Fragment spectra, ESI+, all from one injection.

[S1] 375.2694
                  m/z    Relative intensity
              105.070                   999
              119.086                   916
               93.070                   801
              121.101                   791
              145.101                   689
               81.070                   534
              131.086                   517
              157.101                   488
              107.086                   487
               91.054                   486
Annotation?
Tentative composition C27H35O+. (p = 0.74). Retention time: 13.6 min.
Candidates, with the chance of each: 3-hydroxy-10'-apo-alpha-carotenal, CC(C=CC=O)=CC=CC=C(C)C=CC=C(C)C=CC1C(C)=CC(O)CC1(C)C as [M+H-H2O]+: 0.13; CC(C=CC=O)=CC=CC=C(C)C=CC=C(C)C=CC1C(C)=CC=CC1(C)C as [M+H]+ (in silico): 0.09; none of these: 0.78
Peak assignments: 157.101 = C12H13+; 145.101 = C11H13+; 131.086 = C10H11+; 121.101 = C9H13+; 119.086 = C9H11+; 107.086 = C8H11+; 105.070 = C8H9+; 93.070 = C7H9+; 91.054 = C7H7+; 81.070 = C6H9+

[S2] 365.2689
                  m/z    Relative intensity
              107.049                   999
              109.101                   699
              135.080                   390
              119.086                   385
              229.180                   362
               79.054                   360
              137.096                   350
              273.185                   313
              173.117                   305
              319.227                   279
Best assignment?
Ion C22H37O4+, likely [M+H]+ of C22H36O4; structure open. (p = 0.73). Retention time: 13.6 min.
Peak assignments: 319.227 = C20H31O3+ (loss of C2H6O); 229.180 = C13H25O3+; 173.117 = C9H17O3+; 137.096 = C9H13O+; 135.080 = C9H11O+; 119.086 = C9H11+; 109.101 = C8H13+; 107.049 = C7H7O+; 79.054 = C6H7+

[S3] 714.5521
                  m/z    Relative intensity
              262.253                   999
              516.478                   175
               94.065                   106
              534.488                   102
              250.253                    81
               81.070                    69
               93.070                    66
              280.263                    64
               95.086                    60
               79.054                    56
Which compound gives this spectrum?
A weak lead: HexCer 34:2;O3, C40H75NO9, [M+H]+. (p = 0.62). Retention time: 13.7 min.
Peak assignments: 534.488 = C34H64NO3+; 516.478 = C34H62NO2+; 280.263 = C18H34NO+; 262.253 = C18H32N+; 250.253 = C17H32N+; 95.086 = C7H11+; 94.065 = C6H8N+; 93.070 = C7H9+; 81.070 = C6H9+; 79.054 = C6H7+

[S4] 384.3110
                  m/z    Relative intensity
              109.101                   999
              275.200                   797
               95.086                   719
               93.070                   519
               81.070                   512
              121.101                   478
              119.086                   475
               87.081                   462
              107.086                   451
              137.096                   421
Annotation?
Tentative composition C22H42NO4+. Another ion of the same compound would help confirm this. (p = 0.86). Retention time: 13.7 min.
Peak assignments: 137.096 = C9H13O+; 121.101 = C9H13+; 119.086 = C9H11+; 109.101 = C8H13+; 107.086 = C8H11+; 95.086 = C7H11+; 93.070 = C7H9+; 87.081 = C5H11O+; 81.070 = C6H9+

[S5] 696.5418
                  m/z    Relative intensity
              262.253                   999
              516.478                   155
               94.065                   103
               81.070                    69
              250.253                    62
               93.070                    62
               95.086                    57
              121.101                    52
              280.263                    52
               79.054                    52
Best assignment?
A weak lead: HexCer 34:3;O2, C40H73NO8, [M+H]+. (p = 0.56). Retention time: 13.7 min.
Peak assignments: 516.478 = C34H62NO2+; 280.263 = C18H34NO+; 262.253 = C18H32N+; 250.253 = C17H32N+; 121.101 = C9H13+; 95.086 = C7H11+; 94.065 = C6H8N+; 93.070 = C7H9+; 81.070 = C6H9+; 79.054 = C6H7+

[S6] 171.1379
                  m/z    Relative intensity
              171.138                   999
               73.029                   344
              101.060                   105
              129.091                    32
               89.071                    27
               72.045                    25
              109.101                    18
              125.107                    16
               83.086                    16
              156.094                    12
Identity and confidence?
A weak lead: FA 10:1, C10H18O2, [M+H]+. (p = 0.53). Retention time: 13.8 min.
Peak assignments: 171.138 = C10H19O2+ (precursor); 129.091 = C7H13O2+ (loss of C3H6); 109.101 = C8H13+ (loss of C2H6O2); 101.060 = C5H9O2+ (loss of C5H10); 83.086 = C6H11+ (loss of C4H8O2); 73.029 = C3H5O2+ (loss of C7H14)

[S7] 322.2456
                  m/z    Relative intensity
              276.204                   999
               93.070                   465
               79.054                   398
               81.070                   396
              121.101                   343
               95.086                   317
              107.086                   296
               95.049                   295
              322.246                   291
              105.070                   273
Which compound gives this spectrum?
The ion is C20H33O3+. What was isolated is the M+1 isotope of that ion. (p = 0.98). Retention time: 13.8 min.

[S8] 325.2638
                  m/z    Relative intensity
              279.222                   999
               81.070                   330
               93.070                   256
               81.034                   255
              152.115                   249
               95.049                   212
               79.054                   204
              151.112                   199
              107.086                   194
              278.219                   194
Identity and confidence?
Losses from the precursor: C2H6O to 279.222. Low-mass fragments fit 107.086 C8H11+, 95.049 C6H7O+, 93.070 C7H9+, 81.070 C6H9+, 81.034 C5H5O+, 79.054 C6H7+. No confident formula. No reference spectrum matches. Retention time: 13.8 min.

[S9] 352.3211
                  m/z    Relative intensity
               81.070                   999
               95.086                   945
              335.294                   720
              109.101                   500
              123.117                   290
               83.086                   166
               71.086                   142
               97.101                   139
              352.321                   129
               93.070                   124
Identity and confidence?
A weak lead: FA 22:3, C22H38O2, [M+NH4]+. (p = 0.55). Retention time: 13.8 min.
Peak assignments: 352.321 = C22H42NO2+ (precursor); 335.294 = C22H39O2+ (loss of NH3); 123.117 = C9H15+; 109.101 = C8H13+; 97.101 = C7H13+; 95.086 = C7H11+; 93.070 = C7H9+; 83.086 = C6H11+; 81.070 = C6H9+; 71.086 = C5H11+

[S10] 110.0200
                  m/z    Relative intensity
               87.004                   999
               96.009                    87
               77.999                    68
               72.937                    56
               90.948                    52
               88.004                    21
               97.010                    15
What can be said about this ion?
Likely magnesium adduct ion: MgC2H4N3O+. (p = 0.92). Retention time: 13.9 min.

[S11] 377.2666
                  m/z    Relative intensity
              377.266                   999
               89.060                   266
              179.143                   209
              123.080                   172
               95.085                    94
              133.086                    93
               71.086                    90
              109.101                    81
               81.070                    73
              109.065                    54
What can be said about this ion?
Tentative composition C21H38NaO4+. (p = 0.76). Retention time: 13.9 min.
Peak assignments: 377.266 = C21H38NaO4+ (precursor); 179.143 = C12H19O+; 123.080 = C8H11O+; 109.101 = C8H13+; 109.065 = C7H9O+; 95.085 = C7H11+; 81.070 = C6H9+; 71.086 = C5H11+

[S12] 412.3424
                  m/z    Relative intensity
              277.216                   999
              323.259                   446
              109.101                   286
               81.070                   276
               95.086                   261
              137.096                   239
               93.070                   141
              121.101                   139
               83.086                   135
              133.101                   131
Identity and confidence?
Tentative formulas, best first: C24H46NO4+ (score 0.90, explains 81%). If right, neutral C24H45NO4, [M+H]+. Assuming C24H46NO4+: fragment formulas: 323.259 C20H35O3+, 137.096 C9H13O+, 133.101 C10H13+, 121.101 C9H13+, 109.101 C8H13+, 95.086 C7H11+, 93.070 C7H9+, 83.086 C6H11+, 81.070 C6H9+. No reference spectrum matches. Retention time: 14.1 min.

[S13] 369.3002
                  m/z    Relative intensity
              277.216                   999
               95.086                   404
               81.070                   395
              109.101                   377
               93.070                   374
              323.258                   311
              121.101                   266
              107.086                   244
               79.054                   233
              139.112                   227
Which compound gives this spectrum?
Tentative composition C22H41O4+. A better scan would help confirm this. (p = 0.52). Retention time: 14.1 min.
Candidates for C22H40O4 [M+H]+, with the chance of each: diethyl (Z)-octadec-9-enedioate, CCOC(=O)CCCCCCCC=CCCCCCCCC(=O)OCC: 0.16; none of these: 0.84
Peak assignments: 323.258 = C20H35O3+ (loss of C2H6O); 139.112 = C9H15O+; 121.101 = C9H13+; 109.101 = C8H13+; 107.086 = C8H11+; 95.086 = C7H11+; 93.070 = C7H9+; 81.070 = C6H9+; 79.054 = C6H7+

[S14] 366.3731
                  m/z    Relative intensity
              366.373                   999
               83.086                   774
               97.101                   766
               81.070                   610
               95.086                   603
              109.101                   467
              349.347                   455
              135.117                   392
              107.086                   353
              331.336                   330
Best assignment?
Ion C24H48NO+, likely [M+H]+ of C24H47NO; structure open. Class: Fatty Acyls. (p = 0.92). Retention time: 14.1 min.
Peak assignments: 366.373 = C24H48NO+ (precursor); 349.347 = C24H45O+ (loss of NH3); 331.336 = C24H43+ (loss of H2O + NH3); 135.117 = C10H15+; 109.101 = C8H13+; 107.086 = C8H11+; 97.101 = C7H13+; 95.086 = C7H11+; 83.086 = C6H11+; 81.070 = C6H9+

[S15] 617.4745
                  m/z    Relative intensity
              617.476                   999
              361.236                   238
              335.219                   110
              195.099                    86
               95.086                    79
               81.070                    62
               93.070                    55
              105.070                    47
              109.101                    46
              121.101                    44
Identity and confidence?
Ion C36H66NaO6+, likely [M+Na]+ of C36H66O6; structure open. A better scan would help confirm this. (p = 0.84). Retention time: 14.1 min.
Peak assignments: 617.476 = C36H66NaO6+ (precursor); 361.236 = C20H34NaO4+; 335.219 = C18H32NaO4+; 195.099 = C9H16NaO3+; 121.101 = C9H13+; 109.101 = C8H13+; 105.070 = C8H9+; 95.086 = C7H11+; 93.070 = C7H9+; 81.070 = C6H9+

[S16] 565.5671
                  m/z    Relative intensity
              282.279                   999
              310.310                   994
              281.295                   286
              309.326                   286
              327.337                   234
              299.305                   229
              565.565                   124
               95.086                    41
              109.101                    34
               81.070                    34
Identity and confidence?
[M+H]+ of C36H72N2O2; probably N-[2-(hexadecanoylamino)ethyl]octadecanamide, CCCCCCCCCCCCCCCCCC(=O)NCCNC(=O)CCCCCCCCCCCCCCC or a near isomer. Class: Fatty Acyls. (p = 0.73). Retention time: 14.1 min.
Candidates for C36H72N2O2 [M+H]+, with the chance of each: N-[2-(hexadecanoylamino)ethyl]octadecanamide, CCCCCCCCCCCCCCCCCC(=O)NCCNC(=O)CCCCCCCCCCCCCCC: 0.73; none of these: 0.27
Peak assignments: 565.565 = C36H73N2O2+ (precursor); 327.337 = C20H43N2O+; 310.310 = C20H40NO+; 309.326 = C20H41N2+; 299.305 = C18H39N2O+; 282.279 = C18H36NO+; 281.295 = C18H37N2+; 95.086 = C7H11+

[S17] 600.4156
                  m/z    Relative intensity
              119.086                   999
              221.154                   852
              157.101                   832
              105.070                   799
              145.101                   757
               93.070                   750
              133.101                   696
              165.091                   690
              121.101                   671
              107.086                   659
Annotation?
Tentative composition C40H55O4+. What was isolated is the M+1 isotope of that ion. (p = 0.63). Retention time: 14.1 min.

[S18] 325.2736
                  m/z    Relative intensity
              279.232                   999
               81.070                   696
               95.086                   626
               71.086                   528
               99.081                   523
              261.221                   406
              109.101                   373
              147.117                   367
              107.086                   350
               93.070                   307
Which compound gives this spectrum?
Ion C20H37O3+, likely [M+H]+ of C20H36O3; structure open. (p = 0.85). Retention time: 14.1 min.
Peak assignments: 279.232 = C18H31O2+ (loss of C2H6O); 261.221 = C18H29O+ (loss of C2H8O2); 147.117 = C11H15+; 109.101 = C8H13+; 107.086 = C8H11+; 99.081 = C6H11O+; 95.086 = C7H11+; 93.070 = C7H9+; 81.070 = C6H9+; 71.086 = C5H11+

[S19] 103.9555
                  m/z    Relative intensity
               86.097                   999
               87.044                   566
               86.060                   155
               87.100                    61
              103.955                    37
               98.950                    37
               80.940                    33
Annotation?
No confident formula. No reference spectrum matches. Retention time: 14.2 min.

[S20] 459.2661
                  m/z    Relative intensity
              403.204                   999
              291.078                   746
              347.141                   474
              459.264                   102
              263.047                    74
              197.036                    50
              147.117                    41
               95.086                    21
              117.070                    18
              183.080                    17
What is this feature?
Tentative composition C27H40O4P+. (p = 0.54). Retention time: 14.2 min.
Peak assignments: 459.264 = C27H40O4P+ (precursor); 403.204 = C23H32O4P+ (loss of C4H8); 347.141 = C19H24O4P+; 291.078 = C15H16O4P+; 263.047 = C13H12O4P+; 197.036 = C9H10O3P+; 147.117 = C11H15+

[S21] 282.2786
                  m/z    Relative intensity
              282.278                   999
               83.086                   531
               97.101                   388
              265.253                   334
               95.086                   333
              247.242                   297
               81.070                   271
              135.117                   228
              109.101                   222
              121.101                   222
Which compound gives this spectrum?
A weak lead: FA 18:1 amide, C18H35NO, [M+H]+. (p = 0.51). Retention time: 14.4 min.
Peak assignments: 282.278 = C18H36NO+ (precursor); 265.253 = C18H33O+ (loss of NH3); 247.242 = C18H31+ (loss of H2O + NH3); 135.117 = C10H15+; 121.101 = C9H13+; 109.101 = C8H13+; 97.101 = C7H13+; 95.086 = C7H11+; 83.086 = C6H11+; 81.070 = C6H9+

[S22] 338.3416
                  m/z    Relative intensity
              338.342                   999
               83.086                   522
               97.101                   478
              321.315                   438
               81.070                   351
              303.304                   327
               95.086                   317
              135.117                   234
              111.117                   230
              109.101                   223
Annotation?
Ion C22H44NO+, likely [M+H]+ of C22H43NO; structure open. Class: Fatty Acyls. (p = 0.98). Retention time: 14.4 min.
Peak assignments: 338.342 = C22H44NO+ (precursor); 321.315 = C22H41O+ (loss of NH3); 303.304 = C22H39+ (loss of H2O + NH3); 135.117 = C10H15+; 111.117 = C8H15+; 109.101 = C8H13+; 97.101 = C7H13+; 95.086 = C7H11+; 83.086 = C6H11+; 81.070 = C6H9+

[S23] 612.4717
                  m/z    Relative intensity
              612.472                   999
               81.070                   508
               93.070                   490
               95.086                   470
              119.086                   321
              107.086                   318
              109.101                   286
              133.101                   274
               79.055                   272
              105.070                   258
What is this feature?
Tentative composition C39H63O5+. What was isolated is the M+1 isotope of that ion. (p = 0.77). Retention time: 14.4 min.

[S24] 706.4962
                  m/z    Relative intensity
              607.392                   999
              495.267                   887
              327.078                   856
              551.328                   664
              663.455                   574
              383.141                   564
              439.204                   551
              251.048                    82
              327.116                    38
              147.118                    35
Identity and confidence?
Tentative formulas, best first: C44H69NO4P+ (score 0.12, explains 91%). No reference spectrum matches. Retention time: 14.5 min.

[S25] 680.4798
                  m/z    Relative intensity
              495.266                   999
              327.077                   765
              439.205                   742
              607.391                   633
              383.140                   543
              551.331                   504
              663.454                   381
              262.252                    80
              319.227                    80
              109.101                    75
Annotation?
[M+NH4]+ of C42H63O4P, probably Tris(2,4-di-tert-butylphenyl)phosphate, CC(C)(C)c1ccc(OP(=O)(Oc2ccc(C(C)(C)C)cc2C(C)(C)C)Oc2ccc(C(C)(C)C)cc2C(C)(C)C)c(C(C)(C)C)c1. Class: Organic phosphoric acids and derivatives. (p = 0.82). Retention time: 14.5 min.
Candidates for C42H63O4P [M+NH4]+, with the chance of each: Tris(2,4-di-tert-butylphenyl)phosphate, CC(C)(C)c1ccc(OP(=O)(Oc2ccc(C(C)(C)C)cc2C(C)(C)C)Oc2ccc(C(C)(C)C)cc2C(C)(C)C)c(C(C)(C)C)c1: 0.82; none of these: 0.18
Peak assignments: 663.454 = C42H64O4P+ (loss of NH3); 607.391 = C38H56O4P+ (loss of C4H11N); 551.331 = C34H48O4P+; 495.266 = C30H40O4P+; 439.205 = C26H32O4P+; 383.140 = C22H24O4P+; 327.077 = C18H16O4P+; 262.252 = C18H32N+; 109.101 = C8H13+

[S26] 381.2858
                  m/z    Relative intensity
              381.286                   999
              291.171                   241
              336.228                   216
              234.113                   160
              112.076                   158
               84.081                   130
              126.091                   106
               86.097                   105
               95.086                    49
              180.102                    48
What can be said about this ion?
Tentative composition C20H37N4O3+. A better scan would help confirm this. (p = 0.79). Retention time: 14.5 min.
Peak assignments: 381.286 = C20H37N4O3+ (precursor); 336.228 = C18H30N3O3+ (loss of C2H7N); 180.102 = C10H14NO2+; 126.091 = C7H12NO+; 112.076 = C6H10NO+; 95.086 = C7H11+; 86.097 = C5H12N+; 84.081 = C5H10N+

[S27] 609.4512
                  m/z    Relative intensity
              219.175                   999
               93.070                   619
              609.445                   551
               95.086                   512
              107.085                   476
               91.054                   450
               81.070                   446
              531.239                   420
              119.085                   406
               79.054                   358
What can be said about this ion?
Tentative composition C39H61O5+. Retention time: 14.6 min.
Peak assignments: 609.445 = C39H61O5+ (precursor); 219.175 = C15H23O+; 119.085 = C9H11+; 107.085 = C8H11+; 95.086 = C7H11+; 93.070 = C7H9+; 91.054 = C7H7+; 81.070 = C6H9+; 79.054 = C6H7+

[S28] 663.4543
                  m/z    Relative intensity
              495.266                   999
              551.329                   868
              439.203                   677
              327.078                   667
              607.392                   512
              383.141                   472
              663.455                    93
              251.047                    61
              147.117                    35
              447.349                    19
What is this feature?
Losses from the precursor: C4H8 to 607.392. Tentative formulas, best first: C42H64O4P+ (score 0.48, explains 94%). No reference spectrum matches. Retention time: 14.6 min.

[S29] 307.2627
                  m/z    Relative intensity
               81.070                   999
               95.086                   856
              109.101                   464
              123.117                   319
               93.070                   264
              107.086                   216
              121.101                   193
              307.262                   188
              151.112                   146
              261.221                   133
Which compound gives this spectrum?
Ion C20H35O2+, likely [M+H]+ of C20H34O2; structure open. Class: Fatty Acyls. (p = 0.97). Retention time: 14.6 min.
Peak assignments: 307.262 = C20H35O2+ (precursor); 261.221 = C18H29O+ (loss of C2H6O); 151.112 = C10H15O+; 123.117 = C9H15+; 121.101 = C9H13+; 109.101 = C8H13+; 107.086 = C8H11+; 95.086 = C7H11+; 93.070 = C7H9+; 81.070 = C6H9+

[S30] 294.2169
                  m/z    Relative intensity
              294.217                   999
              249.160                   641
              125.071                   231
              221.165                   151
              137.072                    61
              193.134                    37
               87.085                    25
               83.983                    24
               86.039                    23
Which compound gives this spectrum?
Losses from the precursor: C2H7N to 249.160. Tentative formulas, best first: C16H28N3O2+ (score 0.66, explains 82%). Assuming C16H28N3O2+: main product ions: 249.160 C14H21N2O2+, 221.165 C13H21N2O+, 193.134 C11H17N2O+, 137.072 C7H9N2O+, 125.071 C6H9N2O+. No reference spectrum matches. Retention time: 14.7 min.

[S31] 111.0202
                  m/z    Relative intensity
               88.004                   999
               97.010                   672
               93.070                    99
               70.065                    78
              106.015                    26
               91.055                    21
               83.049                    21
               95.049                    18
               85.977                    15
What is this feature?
No confident formula. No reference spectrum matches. Retention time: 14.7 min.

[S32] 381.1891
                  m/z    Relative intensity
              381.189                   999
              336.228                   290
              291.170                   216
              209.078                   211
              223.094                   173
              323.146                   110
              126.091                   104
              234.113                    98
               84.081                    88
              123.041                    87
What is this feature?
Low-mass fragments fit 126.091 C7H12NO+, 84.081 C5H10N+. Often a marker: 84.081 (lysine or pipecolate immonium); isomers are possible. No confident formula. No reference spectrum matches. Retention time: 14.7 min.

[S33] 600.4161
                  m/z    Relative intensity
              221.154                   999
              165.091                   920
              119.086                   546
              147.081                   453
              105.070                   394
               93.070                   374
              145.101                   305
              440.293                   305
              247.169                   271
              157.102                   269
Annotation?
Low-mass fragments fit 157.102 C12H13+, 145.101 C11H13+, 119.086 C9H11+, 105.070 C8H9+, 93.070 C7H9+. No confident formula. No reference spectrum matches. Retention time: 14.7 min.

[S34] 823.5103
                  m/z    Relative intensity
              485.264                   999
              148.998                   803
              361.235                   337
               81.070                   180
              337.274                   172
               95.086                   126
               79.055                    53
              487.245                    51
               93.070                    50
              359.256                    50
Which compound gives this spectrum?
Low-mass fragments fit 95.086 C7H11+, 81.070 C6H9+, 79.055 C6H7+. No confident formula. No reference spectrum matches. Retention time: 14.8 min.

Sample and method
Sample origin: Solanum lycopersicum
Instrument: Q Exactive
This injection: extract: methanol-water (1:1); method: Scherzo column, positive ESI, Q Exactive; material: Seedling; time: 48h
Dataset: Tomato Endophyte Positive Mode
